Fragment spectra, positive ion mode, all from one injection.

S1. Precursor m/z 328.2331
87.0442|5 [C4H7O2+]
89.0599|74 [C4H9O2+]
107.0704|2
131.0706|2
133.0861|59 [C6H13O3+ (C8H21NO4 lost)]
149.0963|1
177.1124|21 [C8H17O4+ (C6H17NO3 lost)]
195.1229|4 [C8H19O5+ (C6H15NO2 lost)]
221.1384|1
239.1491|4 [C10H23O6+ (C4H11NO lost)]
283.1755|100 [C12H27O7+ (C2H7N lost)]
293.1380|1
310.2025|5
328.2373|7 [precursor]
What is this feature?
C14H34NO7+; most likely C14H30O7 as [M+NH4]+. No structure assigned. Class: Organooxygen compounds. Estimated probability 0.90. RT = 2.7 min.
Chance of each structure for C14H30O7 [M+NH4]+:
  CCOCCOCCOCCOCCOCCOCCO 0.58
  something else 0.42

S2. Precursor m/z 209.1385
80.9480|3
89.0599|58 [C4H9O2+ (C5H12O3 lost)]
103.0755|100 [C5H11O2+ from *CCOCCOC]
107.0855|2
121.1011|3
123.0806|2
133.0861|19 [C6H13O3+ (C3H8O2 lost)]
147.1018|5 [C7H15O3+ from *CCOCCOCCOC]
149.0601|2
149.0964|3
165.1120|2
177.1125|2
191.1067|2
209.1375|9 [precursor]
What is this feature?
[M+H]+ of C9H20O5, probably COCCOCCOCCOCCO. Class: Organooxygen compounds. Estimated probability 0.82. RT = 2.7 min.
Chance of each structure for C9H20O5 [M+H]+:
  COCCOCCOCCOCCO 0.82
  something else 0.18

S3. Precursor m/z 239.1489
89.0599|100 [C4H9O2+ (C6H14O4 lost)]
105.0336|8 [C7H5O+ (C3H18O5 lost)]
119.0860|7 [C9H11+ (CH12O6 lost)]
123.0803|6
133.0862|50 [C6H13O3+ (C4H10O3 lost)]
135.1172|6
151.0758|7 [C9H11O2+ (CH12O4 lost)]
161.0968|8
163.0757|12
175.0760|6
175.1120|8
179.1068|10
193.1224|8
239.1485|9 [precursor]
What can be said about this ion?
Tentatively pentaethylene glycol, OCCOCCOCCOCCOCCO or a related isomer (C10H22O6, [M+H]+). Class: Organooxygen compounds. Estimated probability 0.57. RT = 2.8 min.
Chance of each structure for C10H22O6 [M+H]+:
  pentaethylene glycol, OCCOCCOCCOCCOCCO 0.43
  something else 0.57

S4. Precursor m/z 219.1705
82.9452|5
83.0857|6 [C6H11+ (C4H12N2O3 lost)]
93.0699|2
111.0807|8 [C7H11O+ (C3H12N2O2 lost)]
128.1071|7 [C7H14NO+ (C3H9NO2 lost)]
131.0862|2
138.0913|8 [C8H12NO+ (C2H11NO2 lost)]
139.0756|40
156.1022|99 [C8H14NO2+ (C2H9NO lost)]
157.0861|5
166.0948|5
174.1128|100 [C8H16NO3+ (C2H7N lost)]
184.1053|13
203.1432|3
Best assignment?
C10H23N2O3+; most likely C10H19NO3 as [M+NH4]+. No structure assigned. Estimated probability 0.87. RT = 3.0 min

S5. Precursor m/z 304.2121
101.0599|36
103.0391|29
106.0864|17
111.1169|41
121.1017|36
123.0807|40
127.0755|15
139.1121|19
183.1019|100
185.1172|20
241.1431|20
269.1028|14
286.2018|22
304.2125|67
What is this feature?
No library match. Candidate ion formulas, none certain: C15H30NO5+ (70% of fragment height). The first would be C15H29NO5 as [M+H]+. Under C15H30NO5+: assigned ions: 286.2018 C15H28NO4+, 241.1431 C13H21O4+, 185.1172 C10H17O3+, 139.1121 C9H15O+, 127.0755 C7H11O2+, 121.1017 C9H13+, 111.1169 C8H15+, 106.0864 C4H12NO2+, 103.0391 C4H7O3+, 101.0599 C5H9O2+. Precursor loses H2O to 286.2018. RT = 3.1 min

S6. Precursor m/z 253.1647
89.0599|72 [C4H9O2+ (C7H16O4 lost)]
103.0756|100 [C5H11O2+ from *CCOCCOC]
123.0805|6
125.0597|5 [C7H9O2+ (C4H16O4 lost)]
133.0862|32 [C6H13O3+ (C5H12O3 lost)]
141.0548|9
147.1016|15 [C7H15O3+ from *CCOCCOCCOC]
147.1172|6
151.0757|5 [C9H11O2+ (C2H14O4 lost)]
165.0914|8 [C10H13O2+ (CH12O4 lost)]
197.1176|21
207.1388|5
235.1340|6
253.1624|8 [precursor]
What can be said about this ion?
[M+H]+ of C11H24O6, probably 2,5,8,11,14-Pentaoxahexadecan-16-ol, COCCOCCOCCOCCOCCO. Estimated probability 0.79. RT = 3.1 min.
Chance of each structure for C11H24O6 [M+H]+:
  2,5,8,11,14-Pentaoxahexadecan-16-ol, COCCOCCOCCOCCOCCO 0.79
  something else 0.21

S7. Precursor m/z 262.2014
81.0702|1 [C6H9+ (C7H19NO4 lost)]
88.0759|8 [C4H10NO+ (C9H18O3 lost)]
101.0598|8 [C5H9O2+ (C8H19NO2 lost)]
102.0915|4 [C5H12NO+ (C8H16O3 lost)]
106.0863|5 [C4H12NO2+ (C9H16O2 lost)]
109.0649|5 [C7H9O+ (C6H19NO3 lost)]
121.1014|2 [C9H13+ (C4H15NO4 lost)]
123.0805|3
149.0965|2 [C10H13O+ (C3H15NO3 lost)]
163.1118|1 [C11H15O+ (C2H13NO3 lost)]
169.0861|15
227.1281|10
244.1911|24 [C13H26NO3+ (H2O lost)]
262.2017|100 [precursor]
Identity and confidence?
C13H28NO4+; most likely C13H27NO4 as [M+H]+. No structure assigned. This scan alone may not settle the call. Estimated probability 0.74. RT = 3.1 min

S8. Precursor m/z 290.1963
88.0760|29
97.0649|31 [C6H9O+ (C8H19NO4 lost)]
106.0865|34
109.0651|35 [C7H9O+ (C7H19NO4 lost)]
115.0755|33 [C6H11O2+ (C8H17NO3 lost)]
123.0805|30
149.0964|31 [C10H13O+ (C4H15NO4 lost)]
151.0755|52 [C9H11O2+ (C5H17NO3 lost)]
155.0707|29 [C8H11O3+ (C6H17NO2 lost)]
169.0861|84
227.1283|45 [C12H19O4+ (C2H9NO lost)]
237.1129|54
255.1227|99
272.2221|100
Which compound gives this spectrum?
Best ion formula, uncertain: C14H28NO5+. Estimated probability 0.59. RT = 3.2 min

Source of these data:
Source given for the study: Ocean Environmental Samples
Instrument: Q Exactive
Study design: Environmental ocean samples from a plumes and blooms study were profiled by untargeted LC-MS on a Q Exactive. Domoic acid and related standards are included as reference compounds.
Method: Q Exactive LC-MS
Study: 220420 PlumesBlooms EnvMetabOrbi
